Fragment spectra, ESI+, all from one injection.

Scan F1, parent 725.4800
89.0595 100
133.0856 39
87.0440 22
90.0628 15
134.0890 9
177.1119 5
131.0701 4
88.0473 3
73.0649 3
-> By mass alone: 89.0595 C4H9O2+, 87.0440 C4H7O2+. Candidate ion formulas, none certain: C38H70NaO11+ 0.34; C40H69O11+ 0.12. tR 2.3 min.

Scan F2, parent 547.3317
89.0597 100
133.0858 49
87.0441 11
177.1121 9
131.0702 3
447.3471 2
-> [M+H]+ of C24H50O13, probably dodecaethylene glycol, OCCOCCOCCOCCOCCOCCOCCOCCOCCOCCOCCOCCO. tR 2.3 min.
Ranked candidates for C24H50O13 [M+H]+: dodecaethylene glycol, OCCOCCOCCOCCOCCOCCOCCOCCOCCOCCOCCOCCO: 0.84; not listed: 0.16
Peak assignments: 87.0441 C4H7O2+; 89.0597 C4H9O2+ (piece *CCOCCO); 177.1121 C8H17O4+ (piece *CCOCCOCCOCCO)

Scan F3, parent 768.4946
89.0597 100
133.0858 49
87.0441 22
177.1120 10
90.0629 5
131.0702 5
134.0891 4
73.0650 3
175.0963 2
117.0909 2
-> Ion C34H74NO17+, likely [M+NH4]+ of C34H70O17; structure open. Likely class: Organooxygen compounds. tR 2.3 min.
Ranked candidates for C34H70O17 [M+NH4]+: CCOCCOCCOCCOCCOCCOCCOCCOCCOCCOCCOCCOCCOCCOCCOCCOCCO (in silico): 0.14; not listed: 0.86
Peak assignments: 87.0441 C4H7O2+; 89.0597 C4H9O2+; 131.0702 C6H11O3+; 177.1120 C8H17O4+

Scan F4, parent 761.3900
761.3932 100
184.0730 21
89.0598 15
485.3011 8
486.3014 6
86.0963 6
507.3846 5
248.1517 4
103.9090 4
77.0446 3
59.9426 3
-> By mass alone: 89.0598 C4H9O2+, 86.0963 C5H12N+. tR 2.3 min.

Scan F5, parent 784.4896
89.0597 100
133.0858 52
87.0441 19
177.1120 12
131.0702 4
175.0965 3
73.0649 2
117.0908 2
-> [M+NH4]+ of C34H70O18, probably HO-PEG17-OH, OCCOCCOCCOCCOCCOCCOCCOCCOCCOCCOCCOCCOCCOCCOCCOCCOCCO. Likely class: Organooxygen compounds. tR 2.3 min.
Ranked candidates for C34H70O18 [M+NH4]+: HO-PEG17-OH, OCCOCCOCCOCCOCCOCCOCCOCCOCCOCCOCCOCCOCCOCCOCCOCCOCCO: 0.87; not listed: 0.13
Peak assignments: 87.0441 C4H7O2+; 89.0597 C4H9O2+ (piece *CCOCCO); 131.0702 C6H11O3+; 177.1120 C8H17O4+ (piece *CCOCCOCCOCCO)

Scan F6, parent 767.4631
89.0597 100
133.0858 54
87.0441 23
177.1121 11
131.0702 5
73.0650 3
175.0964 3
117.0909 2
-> [M+H]+ of C34H70O18, probably HO-PEG17-OH, OCCOCCOCCOCCOCCOCCOCCOCCOCCOCCOCCOCCOCCOCCOCCOCCOCCO. Likely class: Organooxygen compounds. tR 2.3 min.
Ranked candidates for C34H70O18 [M+H]+: HO-PEG17-OH, OCCOCCOCCOCCOCCOCCOCCOCCOCCOCCOCCOCCOCCOCCOCCOCCOCCO: 0.80; not listed: 0.20
Peak assignments: 87.0441 C4H7O2+; 89.0597 C4H9O2+ (piece *CCOCCO); 131.0702 C6H11O3+; 177.1121 C8H17O4+ (piece *CCOCCOCCOCCO)

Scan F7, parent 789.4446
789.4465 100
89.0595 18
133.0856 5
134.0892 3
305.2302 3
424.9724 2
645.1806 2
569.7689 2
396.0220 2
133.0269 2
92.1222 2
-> [M+Na]+ of C34H70O18, probably HO-PEG17-OH, OCCOCCOCCOCCOCCOCCOCCOCCOCCOCCOCCOCCOCCOCCOCCOCCOCCO. Likely class: Organooxygen compounds. Another ion of the same compound would help confirm this. tR 2.3 min.
Peak assignments: 89.0595 C4H9O2+ (piece *CCOCCO); 789.4465 C34H70NaO18+ (precursor)

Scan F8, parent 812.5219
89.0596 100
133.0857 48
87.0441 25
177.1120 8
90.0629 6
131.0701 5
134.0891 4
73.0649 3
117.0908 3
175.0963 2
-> Ion C36H78NO18+, likely [M+NH4]+ of C36H74O18; structure open. tR 2.3 min.
Ranked candidates for C36H74O18 [M+NH4]+: CCC(COCCOCCOCCOCCOCCO)(COCCOCCOCCOCCOCCO)COCCOCCOCCOCCOCCO: 0.30; CCC(COCCOCCOCCOCCO)(COCCOCCOCCOCCO)COCCOCCOCCOCCOCCOCCOCCO (in silico): 0.05; CCC(CO)(COCCOCCOCCOCCOCCOCCOCCO)COCCOCCOCCOCCOCCOCCOCCOCCO (in silico): 0.04; not listed: 0.61
Peak assignments: 87.0441 C4H7O2+; 89.0596 C4H9O2+; 131.0701 C6H11O3+; 177.1120 C8H17O4+

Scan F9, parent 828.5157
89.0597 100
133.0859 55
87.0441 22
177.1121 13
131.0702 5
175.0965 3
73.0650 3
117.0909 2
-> [M+NH4]+ of C36H74O19, probably OCCOCCOCCOCCOCCOCCOCCOCCOCCOCCOCCOCCOCCOCCOCCOCCOCCOCCO. tR 2.4 min.
Ranked candidates for C36H74O19 [M+NH4]+: OCCOCCOCCOCCOCCOCCOCCOCCOCCOCCOCCOCCOCCOCCOCCOCCOCCOCCO: 0.70; not listed: 0.30
Peak assignments: 87.0441 C4H7O2+; 89.0597 C4H9O2+ (piece *CCOCCO); 131.0702 C6H11O3+; 177.1121 C8H17O4+ (piece *CCOCCOCCOCCO)

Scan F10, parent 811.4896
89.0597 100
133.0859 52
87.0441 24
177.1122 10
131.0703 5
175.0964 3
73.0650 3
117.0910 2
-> Ion formula probably C36H75O19+. Likely class: Organooxygen compounds. tR 2.4 min.
Peak assignments: 87.0441 C4H7O2+; 89.0597 C4H9O2+; 131.0703 C6H11O3+; 177.1122 C8H17O4+

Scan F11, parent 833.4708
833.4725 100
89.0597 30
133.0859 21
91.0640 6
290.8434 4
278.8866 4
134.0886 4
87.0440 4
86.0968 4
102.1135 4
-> By mass alone: 89.0597 C4H9O2+, 87.0440 C4H7O2+, 86.0968 C5H12N+. tR 2.4 min.

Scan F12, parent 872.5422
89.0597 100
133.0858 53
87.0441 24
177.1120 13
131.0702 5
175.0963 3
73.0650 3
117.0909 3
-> [M+NH4]+ of C38H78O20, probably OCCOCCOCCOCCOCCOCCOCCOCCOCCOCCOCCOCCOCCOCCOCCOCCOCCOCCOCCO. Likely class: Organooxygen compounds. tR 2.4 min.
Ranked candidates for C38H78O20 [M+NH4]+: OCCOCCOCCOCCOCCOCCOCCOCCOCCOCCOCCOCCOCCOCCOCCOCCOCCOCCOCCO: 0.73; not listed: 0.27
Peak assignments: 87.0441 C4H7O2+; 89.0597 C4H9O2+ (piece *CCOCCO); 131.0702 C6H11O3+; 177.1120 C8H17O4+ (piece *CCOCCOCCOCCO)

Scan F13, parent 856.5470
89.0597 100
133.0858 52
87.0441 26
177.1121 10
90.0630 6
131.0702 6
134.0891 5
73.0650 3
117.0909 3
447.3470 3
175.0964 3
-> Ion formula probably C38H82NO19+. Likely class: Organooxygen compounds. tR 2.4 min.
Ranked candidates for C38H78O19 [M+NH4]+: CCC(CO)(COCCOCCOCCOCCOCCOCCOCCOCCO)COCCOCCOCCOCCOCCOCCOCCOCCO (in silico): 0.08; OCCOCCOCCOCCOCCOCCOCCOCCOCCCCOCCOCCOCCOCCOCCOCCOCCOCCOCCO: 0.04; not listed: 0.88
Peak assignments: 87.0441 C4H7O2+; 89.0597 C4H9O2+; 131.0702 C6H11O3+; 177.1121 C8H17O4+

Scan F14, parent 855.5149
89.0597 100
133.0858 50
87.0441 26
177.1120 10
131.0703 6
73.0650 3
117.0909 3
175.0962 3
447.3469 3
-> Ion formula probably C38H79O20+. tR 2.4 min.
Ranked candidates for C38H78O20 [M+H]+: OCCOCCOCCOCCOCCOCCOCCOCCOCCOCCOCCOCCOCCOCCOCCOCCOCCOCCOCCO: 0.39; not listed: 0.61
Peak assignments: 87.0441 C4H7O2+; 89.0597 C4H9O2+; 131.0703 C6H11O3+; 177.1120 C8H17O4+

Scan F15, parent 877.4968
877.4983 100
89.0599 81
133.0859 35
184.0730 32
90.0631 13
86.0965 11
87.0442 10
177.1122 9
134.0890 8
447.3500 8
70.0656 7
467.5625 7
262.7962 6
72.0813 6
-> By mass alone: 89.0599 C4H9O2+, 87.0442 C4H7O2+, 86.0965 C5H12N+, 72.0813 C4H10N+, 70.0656 C4H8N+. tR 2.4 min.

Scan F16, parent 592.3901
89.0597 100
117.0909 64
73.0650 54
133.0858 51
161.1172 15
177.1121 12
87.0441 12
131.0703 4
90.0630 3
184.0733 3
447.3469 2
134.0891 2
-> Tentatively CCOCCOCCOCCOCCOCCOCCOCCOCCOCCOCCOCCOCCO (C26H54O13, [M+NH4]+). Likely class: Organooxygen compounds. tR 2.4 min.
Ranked candidates for C26H54O13 [M+NH4]+: CCOCCOCCOCCOCCOCCOCCOCCOCCOCCOCCOCCOCCO: 0.62; not listed: 0.38
Peak assignments: 73.0650 C4H9O+; 87.0441 C4H7O2+; 89.0597 C4H9O2+; 117.0909 C6H13O2+; 161.1172 C8H17O3+; 177.1121 C8H17O4+

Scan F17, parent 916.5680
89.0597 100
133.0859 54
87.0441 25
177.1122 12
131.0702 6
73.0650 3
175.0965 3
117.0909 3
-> [M+NH4]+ of C40H82O21, probably OCCOCCOCCOCCOCCOCCOCCOCCOCCOCCOCCOCCOCCOCCOCCOCCOCCOCCOCCOCCO. tR 2.4 min.
Ranked candidates for C40H82O21 [M+NH4]+: OCCOCCOCCOCCOCCOCCOCCOCCOCCOCCOCCOCCOCCOCCOCCOCCOCCOCCOCCOCCO: 0.77; not listed: 0.23
Peak assignments: 87.0441 C4H7O2+; 89.0597 C4H9O2+ (piece *CCOCCO); 131.0702 C6H11O3+; 177.1122 C8H17O4+ (piece *CCOCCOCCOCCO)

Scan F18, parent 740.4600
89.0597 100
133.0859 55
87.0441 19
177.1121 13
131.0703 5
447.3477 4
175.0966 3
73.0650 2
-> [M+NH4]+ of C32H66O17, probably HO-PEG16-OH, OCCOCCOCCOCCOCCOCCOCCOCCOCCOCCOCCOCCOCCOCCOCCOCCO. Likely class: Organooxygen compounds. tR 2.5 min.
Ranked candidates for C32H66O17 [M+NH4]+: HO-PEG16-OH, OCCOCCOCCOCCOCCOCCOCCOCCOCCOCCOCCOCCOCCOCCOCCOCCO: 0.84; not listed: 0.16
Peak assignments: 87.0441 C4H7O2+; 89.0597 C4H9O2+ (piece *CCOCCO); 131.0703 C6H11O3+; 177.1121 C8H17O4+ (piece *CCOCCOCCOCCO)

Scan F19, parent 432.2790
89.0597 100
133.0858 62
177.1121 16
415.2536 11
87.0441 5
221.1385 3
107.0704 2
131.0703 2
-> [M+NH4]+ of C18H38O10, probably Nonaethylene glycol, OCCOCCOCCOCCOCCOCCOCCOCCOCCO. Likely class: Organooxygen compounds. tR 2.5 min.
Ranked candidates for C18H38O10 [M+NH4]+: Nonaethylene glycol, OCCOCCOCCOCCOCCOCCOCCOCCOCCO: 0.88; not listed: 0.12
Peak assignments: 87.0441 C4H7O2+; 89.0597 C4H9O2+ (piece *CCOCCO); 177.1121 C8H17O4+ (piece *CCOCCOCCOCCO); 415.2536 C18H39O10+ (loss of NH3)

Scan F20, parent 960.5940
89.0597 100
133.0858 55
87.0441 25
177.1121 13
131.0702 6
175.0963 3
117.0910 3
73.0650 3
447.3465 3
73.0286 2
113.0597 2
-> [M+NH4]+ of C42H86O22, probably OCCOCCOCCOCCOCCOCCOCCOCCOCCOCCOCCOCCOCCOCCOCCOCCOCCOCCOCCOCCOCCO. tR 2.5 min.
Ranked candidates for C42H86O22 [M+NH4]+: OCCOCCOCCOCCOCCOCCOCCOCCOCCOCCOCCOCCOCCOCCOCCOCCOCCOCCOCCOCCOCCO: 0.77; not listed: 0.23
Peak assignments: 87.0441 C4H7O2+; 89.0597 C4H9O2+ (piece *CCOCCO); 131.0702 C6H11O3+; 177.1121 C8H17O4+ (piece *CCOCCOCCOCCO)

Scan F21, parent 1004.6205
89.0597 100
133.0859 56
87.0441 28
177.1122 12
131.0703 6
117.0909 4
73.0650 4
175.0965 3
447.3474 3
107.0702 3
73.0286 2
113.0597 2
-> [M+NH4]+ of C44H90O23, probably OCCOCCOCCOCCOCCOCCOCCOCCOCCOCCOCCOCCOCCOCCOCCOCCOCCOCCOCCOCCOCCOCCO. Likely class: Organooxygen compounds. tR 2.5 min.
Ranked candidates for C44H90O23 [M+NH4]+: OCCOCCOCCOCCOCCOCCOCCOCCOCCOCCOCCOCCOCCOCCOCCOCCOCCOCCOCCOCCOCCOCCO: 0.75; not listed: 0.25
Peak assignments: 87.0441 C4H7O2+; 89.0597 C4H9O2+ (piece *CCOCCO); 131.0703 C6H11O3+; 177.1122 C8H17O4+ (piece *CCOCCOCCOCCO)

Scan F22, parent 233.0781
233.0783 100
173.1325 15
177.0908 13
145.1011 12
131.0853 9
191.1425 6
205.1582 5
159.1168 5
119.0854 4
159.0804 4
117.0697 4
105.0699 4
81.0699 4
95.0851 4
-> Ion C11H14NaO4+, likely [M+Na]+ of C11H14O4; structure open. tR 2.5 min.
Peak assignments: 81.0699 C6H9+; 95.0851 C7H11+; 105.0699 C8H9+; 117.0697 C9H9+; 119.0854 C9H11+; 131.0853 C10H11+; 159.0804 C11H11O+ (loss of H3NaO3); 233.0783 C11H14NaO4+ (precursor)

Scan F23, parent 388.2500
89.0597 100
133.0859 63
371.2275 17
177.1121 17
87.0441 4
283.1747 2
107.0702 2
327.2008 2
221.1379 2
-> By mass alone: 89.0597 C4H9O2+. Candidate ion formulas, none certain: C20H38NO4S+ 0.12. tR 2.5 min.

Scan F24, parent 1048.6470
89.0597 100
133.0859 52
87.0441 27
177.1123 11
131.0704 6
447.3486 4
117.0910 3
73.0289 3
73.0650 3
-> Tentatively OCCOCCOCCOCCOCCOCCOCCOCCOCCOCCOCCOCCOCCOCCOCCOCCOCCOCCOCCOCCOCCOCCOCCO (C46H94O24, [M+NH4]+). tR 2.5 min.
Ranked candidates for C46H94O24 [M+NH4]+: OCCOCCOCCOCCOCCOCCOCCOCCOCCOCCOCCOCCOCCOCCOCCOCCOCCOCCOCCOCCOCCOCCOCCO: 0.67; not listed: 0.33
Peak assignments: 87.0441 C4H7O2+; 89.0597 C4H9O2+; 131.0704 C6H11O3+; 177.1123 C8H17O4+

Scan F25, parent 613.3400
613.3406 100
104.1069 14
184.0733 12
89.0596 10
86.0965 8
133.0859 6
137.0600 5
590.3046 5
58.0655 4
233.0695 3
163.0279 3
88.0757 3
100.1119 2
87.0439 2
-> By mass alone: 137.0600 C8H9O2+, 104.1069 C5H14NO+, 100.1119 C6H14N+, 89.0596 C4H9O2+, 88.0757 C4H10NO+, 87.0439 C4H7O2+, 86.0965 C5H12N+, 58.0655 C3H8N+. tR 2.5 min.

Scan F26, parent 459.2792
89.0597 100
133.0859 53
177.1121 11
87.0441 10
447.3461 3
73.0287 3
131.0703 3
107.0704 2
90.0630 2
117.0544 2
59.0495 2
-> Tentatively decaethylene glycol, OCCOCCOCCOCCOCCOCCOCCOCCOCCOCCO (C20H42O11, [M+H]+). Likely class: Organooxygen compounds. tR 2.6 min.
Ranked candidates for C20H42O11 [M+H]+: decaethylene glycol, OCCOCCOCCOCCOCCOCCOCCOCCOCCOCCO: 0.67; not listed: 0.33
Peak assignments: 87.0441 C4H7O2+; 89.0597 C4H9O2+; 177.1121 C8H17O4+

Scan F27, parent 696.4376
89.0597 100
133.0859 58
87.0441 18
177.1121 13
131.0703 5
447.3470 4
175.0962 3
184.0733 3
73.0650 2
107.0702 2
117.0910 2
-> [M+NH4]+ of C30H62O16, probably HO-PEG15-OH, OCCOCCOCCOCCOCCOCCOCCOCCOCCOCCOCCOCCOCCOCCOCCO. Likely class: Organooxygen compounds. tR 2.6 min.
Ranked candidates for C30H62O16 [M+NH4]+: HO-PEG15-OH, OCCOCCOCCOCCOCCOCCOCCOCCOCCOCCOCCOCCOCCOCCOCCO: 0.89; not listed: 0.11
Peak assignments: 87.0441 C4H7O2+; 89.0597 C4H9O2+ (piece *CCOCCO); 131.0703 C6H11O3+; 177.1121 C8H17O4+ (piece *CCOCCOCCOCCO)

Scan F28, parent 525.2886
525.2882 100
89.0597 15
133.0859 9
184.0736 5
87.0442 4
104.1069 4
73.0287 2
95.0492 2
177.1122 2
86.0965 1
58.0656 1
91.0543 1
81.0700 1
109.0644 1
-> [M+Na]+ of C22H46O12, probably undecaethylene glycol, OCCOCCOCCOCCOCCOCCOCCOCCOCCOCCOCCO. Likely class: Organooxygen compounds. Another ion of the same compound would help confirm this. tR 2.6 min.
Peak assignments: 73.0287 C3H5O2+; 81.0700 C6H9+; 87.0442 C4H7O2+; 89.0597 C4H9O2+ (piece *CCOCCO); 91.0543 C7H7+; 95.0492 C6H7O+; 109.0644 C7H9O+; 177.1122 C8H17O4+ (piece *CCOCCOCCOCCO); 184.0736 C9H12O4+•; 525.2882 C22H46NaO12+ (precursor)

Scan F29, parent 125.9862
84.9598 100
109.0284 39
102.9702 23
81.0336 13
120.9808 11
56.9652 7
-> Reads as inorganic or metal-containing ion. tR 2.6 min.

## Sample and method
Source given for the study: environmental samples
Instrument: Q Exactive
Preparation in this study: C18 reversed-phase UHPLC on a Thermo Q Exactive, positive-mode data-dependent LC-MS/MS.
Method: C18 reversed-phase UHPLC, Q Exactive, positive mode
Data set: EMP 500 Metabolomics
Accession: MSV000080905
